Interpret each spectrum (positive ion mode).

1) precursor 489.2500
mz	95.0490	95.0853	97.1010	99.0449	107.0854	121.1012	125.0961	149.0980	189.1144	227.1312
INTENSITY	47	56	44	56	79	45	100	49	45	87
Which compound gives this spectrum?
By mass alone: 107.0854 C8H11+, 99.0449 C5H7O2+, 97.1010 C7H13+, 95.0853 C7H11+. RT = 4.0 min

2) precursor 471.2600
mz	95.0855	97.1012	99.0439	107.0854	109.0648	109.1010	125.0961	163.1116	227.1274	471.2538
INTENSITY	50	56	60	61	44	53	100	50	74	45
assignment	C7H11+	C7H13+	C5H7O2+	C8H11+	C7H9O+	C8H13+	-	C11H15O+	C12H19O4+	C24H39O9+ precursor
What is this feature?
Ion formula probably C24H39O9+. RT = 4.0 min

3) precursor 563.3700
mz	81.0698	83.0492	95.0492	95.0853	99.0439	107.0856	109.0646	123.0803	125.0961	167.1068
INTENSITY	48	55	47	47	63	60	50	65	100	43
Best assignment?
By mass alone: 107.0856 C8H11+, 95.0853 C7H11+, 81.0698 C6H9+. RT = 4.0 min

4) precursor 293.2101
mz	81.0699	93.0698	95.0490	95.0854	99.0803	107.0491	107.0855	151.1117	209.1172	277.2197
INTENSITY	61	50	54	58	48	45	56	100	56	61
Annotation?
By mass alone: 107.0855 C8H11+, 95.0854 C7H11+, 93.0698 C7H9+, 81.0699 C6H9+. RT = 4.0 min

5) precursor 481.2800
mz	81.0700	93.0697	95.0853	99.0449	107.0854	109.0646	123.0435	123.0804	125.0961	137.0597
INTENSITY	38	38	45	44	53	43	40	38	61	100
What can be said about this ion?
Ranked ion formulas (unconfirmed): C26H41O8+ 0.51. Assuming C26H41O8+: assigned ions: 137.0597 C8H9O2+, 123.0435 C7H7O2+, 109.0646 C7H9O+, 107.0854 C8H11+, 99.0449 C5H7O2+, 95.0853 C7H11+, 93.0697 C7H9+, 81.0700 C6H9+. RT = 4.0 min

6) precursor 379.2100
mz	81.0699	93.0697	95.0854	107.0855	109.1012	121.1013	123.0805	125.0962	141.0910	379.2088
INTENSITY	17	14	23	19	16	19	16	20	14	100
assignment	C6H9+	C7H9+	C7H11+	C8H11+	C8H13+	-	-	-	C8H13O2+	C19H32NaO6+ precursor
What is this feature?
Ion formula probably C19H32NaO6+. This ion alone may not settle the call. RT = 4.0 min

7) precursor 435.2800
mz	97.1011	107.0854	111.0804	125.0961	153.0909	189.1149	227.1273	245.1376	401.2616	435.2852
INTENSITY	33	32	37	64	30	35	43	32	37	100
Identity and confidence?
By mass alone: 107.0854 C8H11+, 97.1011 C7H13+. RT = 4.0 min

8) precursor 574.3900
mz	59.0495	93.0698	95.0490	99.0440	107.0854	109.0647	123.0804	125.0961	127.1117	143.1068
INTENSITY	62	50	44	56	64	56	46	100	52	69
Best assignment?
Ranked ion formulas (unconfirmed): C37H52NO4+ 0.26. By mass alone: 107.0854 C8H11+, 93.0698 C7H9+, 59.0495 C3H7O+. RT = 4.0 min

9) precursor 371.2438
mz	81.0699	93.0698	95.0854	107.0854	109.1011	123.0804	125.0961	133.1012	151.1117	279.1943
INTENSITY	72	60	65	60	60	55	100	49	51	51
assignment	C6H9+	C7H9+	C7H11+	C8H11+	C8H13+	-	-	C10H13+	C10H15O+	C17H27O3+ (loss of C3H8O3)
Annotation?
Ion formula probably C20H35O6+. This ion alone may not settle the call. RT = 4.0 min

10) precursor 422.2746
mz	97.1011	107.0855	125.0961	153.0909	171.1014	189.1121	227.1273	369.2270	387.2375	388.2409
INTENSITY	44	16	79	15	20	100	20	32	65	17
assignment	C7H13+	C8H11+	-	C9H13O2+	C9H15O3+	C9H17O4+	C12H19O4+	C20H33O6+ (loss of 2 H2O + NH3)	C20H35O7+ (loss of H2O + NH3)	-
Which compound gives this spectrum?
Ion formula probably C20H40NO8+. RT = 4.0 min

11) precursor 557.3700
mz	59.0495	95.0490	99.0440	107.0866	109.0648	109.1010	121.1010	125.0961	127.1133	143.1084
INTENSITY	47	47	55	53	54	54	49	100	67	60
assignment	C3H7O+	C6H7O+	C5H7O2+	C8H11+	C7H9O+	C8H13+	-	-	-	-
What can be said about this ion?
Likely formula C30H52O9 ([M+H]+, ion C30H53O9+). RT = 4.1 min

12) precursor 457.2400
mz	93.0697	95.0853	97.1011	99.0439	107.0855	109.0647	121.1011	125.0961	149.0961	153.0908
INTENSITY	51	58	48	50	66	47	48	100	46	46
assignment	C7H9+	C7H11+	C7H13+	C5H7O2+	C8H11+	C7H9O+	-	-	-	C9H13O2+
Which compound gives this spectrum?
Ion formula probably C23H37O9+. This ion alone may not settle the call. RT = 4.1 min

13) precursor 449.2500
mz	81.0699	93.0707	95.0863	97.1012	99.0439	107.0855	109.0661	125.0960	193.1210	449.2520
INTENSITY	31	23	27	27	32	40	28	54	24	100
assignment	C6H9+	C7H9+	C7H11+	C7H13+	C5H7O2+	C8H11+	C7H9O+	-	-	C23H38NaO7+ precursor
What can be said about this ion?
Ion formula probably C23H38NaO7+. A better scan would help confirm this. RT = 4.1 min

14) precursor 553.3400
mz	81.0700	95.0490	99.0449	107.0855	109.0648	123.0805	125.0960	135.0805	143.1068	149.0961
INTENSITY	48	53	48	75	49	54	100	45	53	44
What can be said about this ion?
Ranked ion formulas (unconfirmed): C30H49O9+ 0.08. By mass alone: 107.0855 C8H11+, 99.0449 C5H7O2+, 81.0700 C6H9+. RT = 4.1 min

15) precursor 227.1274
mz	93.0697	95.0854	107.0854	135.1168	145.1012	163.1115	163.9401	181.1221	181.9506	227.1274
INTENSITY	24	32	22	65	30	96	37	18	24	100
assignment	C7H9+	C7H11+	C8H11+	C10H15+ (loss of C2H4O4)	C11H13+ (loss of CH6O4)	C11H15O+ (loss of CH2O2 + H2O)	-	C11H17O2+ (loss of CH2O2)	-	C12H19O4+ precursor
What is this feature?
Likely formula C12H18O4 ([M+H]+, ion C12H19O4+). RT = 4.1 min

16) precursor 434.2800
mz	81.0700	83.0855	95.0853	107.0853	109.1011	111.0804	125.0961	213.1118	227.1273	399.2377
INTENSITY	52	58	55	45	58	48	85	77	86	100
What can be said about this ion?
By mass alone: 109.1011 C8H13+, 107.0853 C8H11+, 95.0853 C7H11+, 83.0855 C6H11+, 81.0700 C6H9+. RT = 4.1 min

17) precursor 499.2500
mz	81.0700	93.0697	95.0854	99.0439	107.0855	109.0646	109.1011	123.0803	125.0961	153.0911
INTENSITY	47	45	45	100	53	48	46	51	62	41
assignment	C6H9+	C7H9+	C7H11+	C5H7O2+	C8H11+	C7H9O+	C8H13+	-	-	C9H13O2+
Best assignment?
Ion formula probably C20H39N2O12+. The call may need more than this one scan. RT = 4.1 min

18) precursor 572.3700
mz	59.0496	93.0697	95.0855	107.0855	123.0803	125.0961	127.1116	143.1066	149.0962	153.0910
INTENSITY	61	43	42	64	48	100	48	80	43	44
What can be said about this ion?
Ranked ion formulas (unconfirmed): C30H55NO7P+ 0.39. By mass alone: 107.0855 C8H11+, 95.0855 C7H11+, 93.0697 C7H9+, 59.0496 C3H7O+. RT = 4.1 min

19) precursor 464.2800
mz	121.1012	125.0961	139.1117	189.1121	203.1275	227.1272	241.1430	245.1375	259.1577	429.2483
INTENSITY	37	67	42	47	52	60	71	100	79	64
assignment	-	-	C9H15O+	C9H17O4+	C10H19O4+	C12H19O4+	C13H21O4+	C12H21O5+	-	C22H37O8+ (loss of H2O + NH3)
What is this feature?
Ion formula probably C22H42NO9+. RT = 4.1 min

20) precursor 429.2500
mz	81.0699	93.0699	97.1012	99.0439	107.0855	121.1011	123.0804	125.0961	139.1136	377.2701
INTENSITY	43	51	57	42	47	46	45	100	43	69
assignment	C6H9+	C7H9+	C7H13+	C5H7O2+	C8H11+	-	-	-	-	-
Identity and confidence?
Ion formula C22H37O8+; adduct and structure open. A better scan would help confirm this. RT = 4.1 min

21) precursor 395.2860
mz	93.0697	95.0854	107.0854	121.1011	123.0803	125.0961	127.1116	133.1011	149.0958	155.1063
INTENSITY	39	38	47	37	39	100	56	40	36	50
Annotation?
By mass alone: 133.1011 C10H13+, 107.0854 C8H11+, 95.0854 C7H11+, 93.0697 C7H9+. RT = 4.1 min

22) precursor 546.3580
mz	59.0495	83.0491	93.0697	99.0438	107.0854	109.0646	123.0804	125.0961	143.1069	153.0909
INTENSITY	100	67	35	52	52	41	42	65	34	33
assignment	C3H7O+	C5H7O+	C7H9+	C5H7O2+	C8H11+	C7H9O+	-	-	C8H15O2+	C9H13O2+
Annotation?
Ion formula probably C28H52NO9+. Class: Fatty Acyls. RT = 4.1 min

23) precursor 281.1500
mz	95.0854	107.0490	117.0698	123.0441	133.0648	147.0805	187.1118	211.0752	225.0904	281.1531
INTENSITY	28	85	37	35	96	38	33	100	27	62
assignment	C7H11+	C7H7O+	C9H9+	C7H7O2+	C9H9O+	C10H11O+	C13H15O+ (loss of C6H6O)	C14H11O2+ (loss of C5H10)	C15H13O2+ (loss of C4H8)	C19H21O2+ precursor
Best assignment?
Likely formula C19H20O2 ([M+H]+, ion C19H21O2+). RT = 4.2 min.
Candidates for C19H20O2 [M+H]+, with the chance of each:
  Oc1ccc2cc1Oc1ccc(cc1)CCCC=CCC2, p=46%
  none of these, p=54%

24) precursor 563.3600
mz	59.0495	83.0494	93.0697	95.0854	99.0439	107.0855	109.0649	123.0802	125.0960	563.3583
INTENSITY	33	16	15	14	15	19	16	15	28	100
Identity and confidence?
Ranked ion formulas (unconfirmed): C32H51O8+ 0.12. By mass alone: 107.0855 C8H11+, 95.0854 C7H11+, 93.0697 C7H9+, 59.0495 C3H7O+. RT = 4.2 min

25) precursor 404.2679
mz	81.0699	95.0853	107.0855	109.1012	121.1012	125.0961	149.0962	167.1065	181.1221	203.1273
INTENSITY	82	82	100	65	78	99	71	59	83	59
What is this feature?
By mass alone: 109.1012 C8H13+, 107.0855 C8H11+, 95.0853 C7H11+, 81.0699 C6H9+. RT = 4.2 min

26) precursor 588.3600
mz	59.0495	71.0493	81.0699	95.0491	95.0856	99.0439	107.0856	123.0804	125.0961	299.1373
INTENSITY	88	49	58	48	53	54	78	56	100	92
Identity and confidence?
By mass alone: 107.0856 C8H11+, 95.0856 C7H11+, 81.0699 C6H9+, 59.0495 C3H7O+. RT = 4.2 min

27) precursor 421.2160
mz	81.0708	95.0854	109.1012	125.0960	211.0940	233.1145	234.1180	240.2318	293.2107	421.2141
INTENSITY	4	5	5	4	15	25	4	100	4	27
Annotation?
Ion formula probably C21H34NaO7+. This ion alone may not settle the call. RT = 4.2 min

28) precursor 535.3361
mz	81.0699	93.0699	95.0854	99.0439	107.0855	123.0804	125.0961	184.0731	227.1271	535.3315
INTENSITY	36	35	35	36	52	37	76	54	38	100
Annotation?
Ranked ion formulas (unconfirmed): C29H47N2O7+ 0.12. By mass alone: 107.0855 C8H11+, 95.0854 C7H11+, 93.0699 C7H9+, 81.0699 C6H9+. RT = 4.2 min

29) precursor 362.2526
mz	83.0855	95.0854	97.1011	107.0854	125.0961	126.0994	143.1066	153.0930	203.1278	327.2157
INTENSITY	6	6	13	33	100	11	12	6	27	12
assignment	C6H11+	C7H11+	C7H13+	C8H11+	-	-	C8H15O2+	-	C10H19O4+	C18H31O5+ (loss of H2O + NH3)
Best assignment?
Ion formula probably C18H36NO6+. This ion alone may not settle the call. RT = 4.2 min

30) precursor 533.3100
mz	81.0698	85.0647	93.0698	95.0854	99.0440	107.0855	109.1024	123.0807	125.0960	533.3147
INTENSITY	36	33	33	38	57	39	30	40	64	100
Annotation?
Ranked ion formulas (unconfirmed): C30H45O8+ 0.49. By mass alone: 109.1024 C8H13+, 107.0855 C8H11+, 95.0854 C7H11+, 93.0698 C7H9+, 81.0698 C6H9+. RT = 4.2 min

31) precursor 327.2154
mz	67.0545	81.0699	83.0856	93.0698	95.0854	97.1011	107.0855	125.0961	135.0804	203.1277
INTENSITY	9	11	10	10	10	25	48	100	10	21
assignment	C5H7+	C6H9+	C6H11+	C7H9+	C7H11+	C7H13+	C8H11+	-	C9H11O+	C10H19O4+
What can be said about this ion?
Ion formula probably C18H31O5+. RT = 4.2 min

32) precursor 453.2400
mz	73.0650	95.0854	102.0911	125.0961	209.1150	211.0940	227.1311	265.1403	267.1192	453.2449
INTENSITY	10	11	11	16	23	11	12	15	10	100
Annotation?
By mass alone: 95.0854 C7H11+. RT = 4.3 min

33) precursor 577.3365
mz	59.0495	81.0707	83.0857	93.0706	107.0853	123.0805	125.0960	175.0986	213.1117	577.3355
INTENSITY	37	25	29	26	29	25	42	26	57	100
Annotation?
By mass alone: 107.0853 C8H11+, 93.0706 C7H9+, 83.0857 C6H11+, 81.0707 C6H9+, 59.0495 C3H7O+. RT = 4.3 min

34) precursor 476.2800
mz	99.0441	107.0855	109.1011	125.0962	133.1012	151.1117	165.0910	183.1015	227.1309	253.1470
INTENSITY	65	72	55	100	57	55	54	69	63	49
assignment	C5H7O2+	C8H11+	C8H13+	-	C10H13+	C10H15O+	C10H13O2+	C10H15O3+	-	-
Annotation?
Ion formula probably C23H42NO9+. RT = 4.3 min

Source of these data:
Organism or sample type: Homo sapiens
MS platform: Q Exactive
Preparation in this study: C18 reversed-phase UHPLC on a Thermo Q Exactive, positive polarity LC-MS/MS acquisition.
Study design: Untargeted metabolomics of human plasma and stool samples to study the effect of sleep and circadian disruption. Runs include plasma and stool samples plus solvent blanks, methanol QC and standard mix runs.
Material: feces
Method: C18 RP-UHPLC, positive mode, Q Exactive
Title: ONR HumanStudy
Repository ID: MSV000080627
